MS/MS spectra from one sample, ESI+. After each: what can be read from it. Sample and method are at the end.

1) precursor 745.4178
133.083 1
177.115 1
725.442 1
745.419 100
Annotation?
Composition C32H66NaO17+; not identified further. Another ion of the same compound would help confirm this. Observed at 4.2 min.

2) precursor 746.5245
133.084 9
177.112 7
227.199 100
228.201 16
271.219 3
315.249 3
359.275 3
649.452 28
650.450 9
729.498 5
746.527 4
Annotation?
Tentatively CCCCCCCCCCCC(=O)OCCOCCOCCOCCOCCOCCOCCOCCOCCOCCOCCOCCO or a related isomer (C36H72O14, [M+NH4]+). Likely class: Fatty Acyls. (p = 0.69). Observed at 8.2 min.
Ranked candidates for C36H72O14 [M+NH4]+: CCCCCCCCCCCC(=O)OCCOCCOCCOCCOCCOCCOCCOCCOCCOCCOCCOCCO: 0.69; not listed: 0.31
Peaks: 133.084: C6H13O3+; 227.199: C14H27O2+; 649.452: C34H65O11+; 650.450: C33H64NO11+; 729.498: C36H73O14+; 746.527: precursor

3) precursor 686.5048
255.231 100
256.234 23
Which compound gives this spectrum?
Tentatively CCCCCCCCCCCCCC(=O)OCCOCCOCCOCCOCCOCCOCCOCCOCCOCCO or a related isomer (C34H68O12, [M+NH4]+). Likely class: Fatty Acyls. This scan alone may not settle the call. (p = 0.57). Observed at 9.1 min.
Ranked candidates for C34H68O12 [M+NH4]+: CCCCCCCCCCCCCC(=O)OCCOCCOCCOCCOCCOCCOCCOCCOCCOCCO: 0.57; not listed: 0.43
Peaks: 255.231: C16H31O2+

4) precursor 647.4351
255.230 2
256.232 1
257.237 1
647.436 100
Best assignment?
Composition C32H64NaO11+; not identified further. Another ion of the same compound would help confirm this. Observed at 9.1 min.

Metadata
Organism listed for the study: Homo sapiens
MS platform: maXis
Run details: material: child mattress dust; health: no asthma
Project: Mattress Dust
